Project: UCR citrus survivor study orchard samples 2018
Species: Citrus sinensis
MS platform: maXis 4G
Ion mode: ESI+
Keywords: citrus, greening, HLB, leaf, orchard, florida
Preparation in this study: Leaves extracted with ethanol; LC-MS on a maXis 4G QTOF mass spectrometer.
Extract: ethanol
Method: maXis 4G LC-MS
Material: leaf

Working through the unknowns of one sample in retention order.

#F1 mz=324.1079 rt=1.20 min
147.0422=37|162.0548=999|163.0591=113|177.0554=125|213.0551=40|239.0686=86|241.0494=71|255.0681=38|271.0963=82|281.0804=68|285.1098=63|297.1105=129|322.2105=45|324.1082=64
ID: Ion C15H18NO7+, likely [M+H]+ of C15H17NO7; structure open. This scan alone may not settle the call. Estimated probability 0.74.
Annotated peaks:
324.1082 precursor
241.0494 C14H9O4+
213.0551 C13H9O3+
177.0554 C10H9O3+
162.0548 C9H8NO2+

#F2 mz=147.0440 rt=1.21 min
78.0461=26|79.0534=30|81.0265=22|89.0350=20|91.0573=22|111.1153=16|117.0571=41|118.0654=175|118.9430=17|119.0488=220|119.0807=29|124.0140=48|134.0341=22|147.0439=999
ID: The ion is C9H7O2+.

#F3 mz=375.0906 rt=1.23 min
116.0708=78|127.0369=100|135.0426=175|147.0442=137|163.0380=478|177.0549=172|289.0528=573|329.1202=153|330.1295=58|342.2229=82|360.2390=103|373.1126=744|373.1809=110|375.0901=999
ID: Ion C13H20NaO11+, likely [M+Na]+ of C13H20O11; structure open. Estimated probability 0.82.
Ranked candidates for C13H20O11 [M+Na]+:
0.15 CC(C)(OC1OC(COC(=O)CC(=O)O)C(O)C(O)C1O)C(=O)O (in silico)
0.85 something else
Annotated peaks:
375.0901 precursor
289.0528 C9H14NaO9+
177.0549 C10H9O3+
163.0380 C9H7O3+
147.0442 C9H7O2+
127.0369 C4H8NaO3+

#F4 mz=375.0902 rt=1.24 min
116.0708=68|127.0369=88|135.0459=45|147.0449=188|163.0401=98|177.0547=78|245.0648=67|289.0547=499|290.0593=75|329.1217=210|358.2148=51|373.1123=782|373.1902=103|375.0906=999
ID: Ion C13H20NaO11+, likely [M+Na]+ of C13H20O11; structure open.

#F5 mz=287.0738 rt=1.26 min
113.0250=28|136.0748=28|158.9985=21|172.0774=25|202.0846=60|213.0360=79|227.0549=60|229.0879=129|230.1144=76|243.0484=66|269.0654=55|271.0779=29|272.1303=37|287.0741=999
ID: Ion formula probably C10H16NaO8+.

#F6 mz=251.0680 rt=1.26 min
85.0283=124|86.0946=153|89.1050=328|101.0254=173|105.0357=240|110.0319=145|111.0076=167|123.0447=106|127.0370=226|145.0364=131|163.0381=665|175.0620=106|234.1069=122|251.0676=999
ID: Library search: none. No formula scored well. By mass alone: 111.0076 C5H3O3+, 85.0283 C4H5O2+.

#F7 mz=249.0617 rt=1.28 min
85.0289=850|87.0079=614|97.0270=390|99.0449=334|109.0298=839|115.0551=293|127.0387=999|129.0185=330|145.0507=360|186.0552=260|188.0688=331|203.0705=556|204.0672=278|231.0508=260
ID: Ion formula probably C9H13O8+. This scan alone may not settle the call.

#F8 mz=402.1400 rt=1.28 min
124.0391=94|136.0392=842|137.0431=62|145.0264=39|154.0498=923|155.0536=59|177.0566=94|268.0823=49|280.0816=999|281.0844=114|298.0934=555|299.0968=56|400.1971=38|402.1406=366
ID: Ion C17H24NO10+, likely [M+H]+ of C17H23NO10; structure open. Estimated probability 0.80.
Ranked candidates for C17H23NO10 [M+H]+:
0.16 CC(C)(OC1OC(COC(=O)c2cc(N)ccc2O)C(O)C(O)C1O)C(=O)O (in silico)
0.03 CC(CC(=O)O)OC1OC(COC(=O)c2cc(N)ccc2O)C(O)C(O)C1O (in silico)
0.81 something else
Annotated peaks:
402.1406 precursor
280.0816 C13H14NO6+
268.0823 C12H14NO6+
154.0498 C7H8NO3+
136.0392 C7H6NO2+
124.0391 C6H6NO2+
